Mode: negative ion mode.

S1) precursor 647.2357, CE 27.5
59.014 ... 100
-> Best ion formula, uncertain: C32H39O14-. Estimated probability 0.68.
Fragment ions: 59.014 C2H3O2-

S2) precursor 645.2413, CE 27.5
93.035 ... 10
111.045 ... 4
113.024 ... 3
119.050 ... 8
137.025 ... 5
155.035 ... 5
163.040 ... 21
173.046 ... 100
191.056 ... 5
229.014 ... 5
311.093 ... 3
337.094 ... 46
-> Ranked ion formulas (unconfirmed): C29H41O16-, score 0.80. Under C29H41O16-: assigned ions: 337.094 C16H17O8-, 191.056 C7H11O6-, 173.046 C7H9O5-, 163.040 C9H7O3-, 155.035 C7H7O4-, 137.025 C7H5O3-, 119.050 C8H7O-, 93.035 C6H5O-.

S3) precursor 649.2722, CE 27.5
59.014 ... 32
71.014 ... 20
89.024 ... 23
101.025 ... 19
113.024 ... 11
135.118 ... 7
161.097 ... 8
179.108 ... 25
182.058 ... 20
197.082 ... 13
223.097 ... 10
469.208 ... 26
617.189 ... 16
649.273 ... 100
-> Best ion formula, uncertain: C29H45O16-. Estimated probability 0.64.
Fragment ions: 59.014 C2H3O2-; 71.014 C3H3O2-; 89.024 C3H5O3-; 101.025 C4H5O3-; 113.024 C5H5O3-; 135.118 C10H15-; 161.097 C11H13O-; 179.108 C11H15O2-; 182.058 C9H10O4-•; 197.082 C10H13O4-; 223.097 C12H15O4-; 469.208 C23H33O10-; 649.273 precursor

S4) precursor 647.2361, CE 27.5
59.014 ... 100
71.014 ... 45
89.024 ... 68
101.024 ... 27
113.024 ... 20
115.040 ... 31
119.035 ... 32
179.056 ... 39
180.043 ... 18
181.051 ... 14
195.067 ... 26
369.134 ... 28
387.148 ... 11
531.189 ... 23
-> Ranked ion formulas (unconfirmed): C32H39O14-, score 0.58. Top candidate: [M-H]- of C32H40O14. Under C32H39O14-: main product ions: 531.189 C27H31O11-, 369.134 C21H21O6-, 195.067 C10H11O4-, 181.051 C9H9O4-, 179.056 C6H11O6-, 119.035 C4H7O4-, 115.040 C5H7O3-, 113.024 C5H5O3-, 101.024 C4H5O3-, 89.024 C3H5O3-, 71.014 C3H3O2-, 59.014 C2H3O2-.

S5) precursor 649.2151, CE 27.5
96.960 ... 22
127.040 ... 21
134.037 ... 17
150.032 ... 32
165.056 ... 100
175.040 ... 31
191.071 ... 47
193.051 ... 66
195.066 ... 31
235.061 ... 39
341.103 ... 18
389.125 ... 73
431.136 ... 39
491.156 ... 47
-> Ranked ion formulas (unconfirmed): C31H37O15-, score 0.78. Top candidate: [M-H]- of C31H38O15. Under C31H37O15-: peaks explained: 491.156 C24H27O11-, 431.136 C22H23O9-, 389.125 C20H21O8-, 341.103 C19H17O6-, 235.061 C12H11O5-, 195.066 C10H11O4-, 193.051 C10H9O4-, 191.071 C11H11O3-, 175.040 C10H7O3-, 165.056 C9H9O3-, 127.040 C6H7O3-.

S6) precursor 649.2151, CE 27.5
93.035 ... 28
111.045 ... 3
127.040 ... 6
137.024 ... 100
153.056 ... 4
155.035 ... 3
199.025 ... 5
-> By mass alone: 127.040 C6H7O3-, 93.035 C6H5O-. Ranked ion formulas (unconfirmed): C32H33N4O11-, score 0.14.

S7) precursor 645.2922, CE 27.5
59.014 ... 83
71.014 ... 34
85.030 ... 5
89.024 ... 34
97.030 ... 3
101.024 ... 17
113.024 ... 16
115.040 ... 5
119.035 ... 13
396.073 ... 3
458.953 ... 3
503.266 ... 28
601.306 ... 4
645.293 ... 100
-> Best ion formula, uncertain: C34H45O12-. Estimated probability 0.88.
Fragment ions: 59.014 C2H3O2-; 71.014 C3H3O2-; 85.030 C4H5O2-; 89.024 C3H5O3-; 97.030 C5H5O2-; 101.024 C4H5O3-; 113.024 C5H5O3-; 115.040 C5H7O3-; 119.035 C4H7O4-; 503.266 C28H39O8-; 645.293 precursor

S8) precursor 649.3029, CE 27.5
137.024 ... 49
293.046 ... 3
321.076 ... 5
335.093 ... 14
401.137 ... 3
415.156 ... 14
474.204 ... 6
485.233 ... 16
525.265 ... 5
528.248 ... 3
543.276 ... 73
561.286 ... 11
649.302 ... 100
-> Ranked ion formulas (unconfirmed): C38H41N4O6-, score 0.10.

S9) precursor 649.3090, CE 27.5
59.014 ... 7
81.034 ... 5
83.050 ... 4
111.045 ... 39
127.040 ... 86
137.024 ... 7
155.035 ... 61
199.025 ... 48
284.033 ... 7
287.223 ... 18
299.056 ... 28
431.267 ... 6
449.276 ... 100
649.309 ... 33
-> Ranked ion formulas (unconfirmed): C30H49O15-, score 0.67. Under C30H49O15-: assigned ions: 449.276 C22H41O9-, 431.267 C22H39O8-, 299.056 C16H11O6-, 287.223 C16H31O4-, 199.025 C8H7O6-, 155.035 C7H7O4-, 137.024 C7H5O3-, 127.040 C6H7O3-, 111.045 C6H7O2-, 83.050 C5H7O-, 81.034 C5H5O-, 59.014 C2H3O2-.

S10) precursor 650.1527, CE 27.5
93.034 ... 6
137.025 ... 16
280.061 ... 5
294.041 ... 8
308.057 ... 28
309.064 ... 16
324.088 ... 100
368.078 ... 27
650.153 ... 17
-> Ranked ion formulas (unconfirmed): C32H28NO14-, score 0.51. Top candidate: [M-H]- of C32H29NO14. Under C32H28NO14-: peaks explained: 368.078 C19H14NO7-, 324.088 C18H14NO5-, 308.057 C17H10NO5-, 280.061 C16H10NO4-, 137.025 C7H5O3-, 93.034 C6H5O-.

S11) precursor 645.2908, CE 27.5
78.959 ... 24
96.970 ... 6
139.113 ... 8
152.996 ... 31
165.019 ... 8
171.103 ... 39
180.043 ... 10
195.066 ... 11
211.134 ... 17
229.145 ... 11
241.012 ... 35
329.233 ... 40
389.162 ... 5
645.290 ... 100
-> By mass alone: 171.103 C9H15O3-, 139.113 C9H15O-.

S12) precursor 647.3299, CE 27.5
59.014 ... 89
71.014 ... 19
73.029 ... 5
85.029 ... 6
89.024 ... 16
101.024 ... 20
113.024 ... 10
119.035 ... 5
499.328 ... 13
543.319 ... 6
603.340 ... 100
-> Precursor loses CO2 to 603.340. Ranked ion formulas (unconfirmed): C31H51O14-, score 0.54. Under C31H51O14-: peaks explained: 603.340 C30H51O12-, 543.319 C28H47O10-, 499.328 C27H47O8-, 119.035 C4H7O4-, 113.024 C5H5O3-, 101.024 C4H5O3-, 89.024 C3H5O3-, 85.029 C4H5O2-, 73.029 C3H5O2-, 71.014 C3H3O2-, 59.014 C2H3O2-.

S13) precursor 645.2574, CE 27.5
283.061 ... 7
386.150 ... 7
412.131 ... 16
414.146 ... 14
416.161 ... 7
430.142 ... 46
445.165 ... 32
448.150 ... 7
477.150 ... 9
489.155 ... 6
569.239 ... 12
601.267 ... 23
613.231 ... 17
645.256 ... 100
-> Precursor loses CH4O to 613.231, CO2 to 601.267.

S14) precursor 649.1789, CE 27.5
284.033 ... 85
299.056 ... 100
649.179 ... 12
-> Best ion formula, uncertain: C30H33O16-. Estimated probability 0.63.
Fragment ions: 284.033 C15H8O6-•; 299.056 C16H11O6-; 649.179 precursor

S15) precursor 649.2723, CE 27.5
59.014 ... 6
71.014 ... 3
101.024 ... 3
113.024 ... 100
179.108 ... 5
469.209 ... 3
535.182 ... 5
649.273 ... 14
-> Ranked ion formulas (unconfirmed): C29H45O16-, score 0.79. Under C29H45O16-: peaks explained: 535.182 C26H31O12-, 179.108 C11H15O2-, 113.024 C5H5O3-, 59.014 C2H3O2-.

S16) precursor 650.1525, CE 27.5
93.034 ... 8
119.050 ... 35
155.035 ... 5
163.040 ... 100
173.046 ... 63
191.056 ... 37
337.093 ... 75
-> Ranked ion formulas (unconfirmed): C32H28NO14-, score 0.59. Top candidate: [M-H]- of C32H29NO14. Under C32H28NO14-: fragments: 337.093 C16H17O8-, 191.056 C7H11O6-, 173.046 C7H9O5-, 163.040 C9H7O3-, 155.035 C7H7O4-, 119.050 C8H7O-, 93.034 C6H5O-.

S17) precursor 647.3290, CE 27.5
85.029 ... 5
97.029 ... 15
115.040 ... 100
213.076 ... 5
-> Ranked ion formulas (unconfirmed): C31H51O14-, score 0.86. Under C31H51O14-: fragment formulas: 213.076 C10H13O5-, 115.040 C5H7O3-, 97.029 C5H5O2-, 85.029 C4H5O2-.

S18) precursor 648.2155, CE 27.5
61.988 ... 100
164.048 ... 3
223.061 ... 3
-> Ranked ion formulas (unconfirmed): C27H38NO17-, score 0.77.

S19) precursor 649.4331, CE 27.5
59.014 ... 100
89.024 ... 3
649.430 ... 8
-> By mass alone: 59.014 C2H3O2-. Ranked ion formulas (unconfirmed): C37H61O9-, score 0.82; C38H57N4O5-, score 0.08. Top candidate: [M-H]- of C37H62O9.

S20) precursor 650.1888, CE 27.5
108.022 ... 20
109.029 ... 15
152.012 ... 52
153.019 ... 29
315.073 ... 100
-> Ranked ion formulas (unconfirmed): C33H32NO13-, score 0.58. Top candidate: [M-H]- of C33H33NO13. Under C33H32NO13-: assigned ions: 315.073 C13H15O9-, 153.019 C7H5O4-, 109.029 C6H5O2-.

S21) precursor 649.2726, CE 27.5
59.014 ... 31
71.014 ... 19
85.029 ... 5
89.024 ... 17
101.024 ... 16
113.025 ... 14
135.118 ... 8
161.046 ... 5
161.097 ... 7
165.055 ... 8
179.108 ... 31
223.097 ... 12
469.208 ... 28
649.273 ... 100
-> Best ion formula, uncertain: C29H45O16-. Estimated probability 0.64.
Fragment ions: 59.014 C2H3O2-; 71.014 C3H3O2-; 85.029 C4H5O2-; 89.024 C3H5O3-; 101.024 C4H5O3-; 113.025 C5H5O3-; 135.118 C10H15-; 161.046 C6H9O5-; 161.097 C11H13O-; 165.055 C9H9O3-; 179.108 C11H15O2-; 223.097 C12H15O4-; 469.208 C23H33O10-; 649.273 precursor

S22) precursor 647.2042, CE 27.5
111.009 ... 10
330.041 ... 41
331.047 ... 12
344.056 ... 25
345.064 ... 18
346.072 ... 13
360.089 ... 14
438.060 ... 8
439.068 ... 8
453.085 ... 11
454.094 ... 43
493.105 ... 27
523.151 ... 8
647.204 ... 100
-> By mass alone: 111.009 C5H3O3-. Ranked ion formulas (unconfirmed): C37H31N2O9-, score 0.12.

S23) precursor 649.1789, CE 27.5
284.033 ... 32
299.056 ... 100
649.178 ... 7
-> Best ion formula, uncertain: C30H33O16-. Estimated probability 0.63.
Fragment ions: 284.033 C15H8O6-•; 299.056 C16H11O6-; 649.178 precursor

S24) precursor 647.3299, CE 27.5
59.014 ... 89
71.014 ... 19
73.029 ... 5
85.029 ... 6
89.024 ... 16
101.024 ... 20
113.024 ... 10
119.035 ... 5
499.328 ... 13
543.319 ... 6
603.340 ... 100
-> Precursor loses CO2 to 603.340. Ranked ion formulas (unconfirmed): C31H51O14-, score 0.54. Under C31H51O14-: main product ions: 603.340 C30H51O12-, 543.319 C28H47O10-, 499.328 C27H47O8-, 119.035 C4H7O4-, 113.024 C5H5O3-, 101.024 C4H5O3-, 89.024 C3H5O3-, 85.029 C4H5O2-, 73.029 C3H5O2-, 71.014 C3H3O2-, 59.014 C2H3O2-.

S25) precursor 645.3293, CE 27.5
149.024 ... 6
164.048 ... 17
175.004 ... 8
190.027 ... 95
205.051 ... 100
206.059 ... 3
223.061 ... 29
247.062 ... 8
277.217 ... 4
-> Ranked ion formulas (unconfirmed): C36H45N4O7-, score 0.08.

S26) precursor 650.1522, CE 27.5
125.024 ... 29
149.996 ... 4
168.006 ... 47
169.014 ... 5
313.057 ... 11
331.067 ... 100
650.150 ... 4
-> Ranked ion formulas (unconfirmed): C32H28NO14-, score 0.75. Top candidate: [M-H]- of C32H29NO14. Under C32H28NO14-: peaks explained: 331.067 C13H15O10-, 313.057 C13H13O9-, 169.014 C7H5O5-, 125.024 C6H5O3-.

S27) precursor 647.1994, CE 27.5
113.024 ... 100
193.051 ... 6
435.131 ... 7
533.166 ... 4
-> Ranked ion formulas (unconfirmed): C31H35O15-, score 0.71. Top candidate: [M-H]- of C31H36O15. Under C31H35O15-: fragments: 435.131 C21H23O10-, 193.051 C10H9O4-, 113.024 C5H5O3-.

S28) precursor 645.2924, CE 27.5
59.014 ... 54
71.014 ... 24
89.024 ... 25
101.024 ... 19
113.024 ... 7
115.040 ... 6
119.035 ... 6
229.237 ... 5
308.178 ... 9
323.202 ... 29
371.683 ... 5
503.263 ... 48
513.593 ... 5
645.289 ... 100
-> Best ion formula, uncertain: C34H45O12-. Estimated probability 0.88.
Fragment ions: 59.014 C2H3O2-; 71.014 C3H3O2-; 89.024 C3H5O3-; 101.024 C4H5O3-; 113.024 C5H5O3-; 115.040 C5H7O3-; 119.035 C4H7O4-; 308.178 C21H24O2-•; 323.202 C22H27O2-; 503.263 C28H39O8-; 645.289 precursor

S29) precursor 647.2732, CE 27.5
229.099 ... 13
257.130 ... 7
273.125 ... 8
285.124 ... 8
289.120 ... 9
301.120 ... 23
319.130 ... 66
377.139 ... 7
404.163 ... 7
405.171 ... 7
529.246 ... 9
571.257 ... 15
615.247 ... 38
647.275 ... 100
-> Precursor loses CH4O to 615.247.

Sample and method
Organism listed for the study: Coptis chinensis
Acquired on: Q Exactive
Data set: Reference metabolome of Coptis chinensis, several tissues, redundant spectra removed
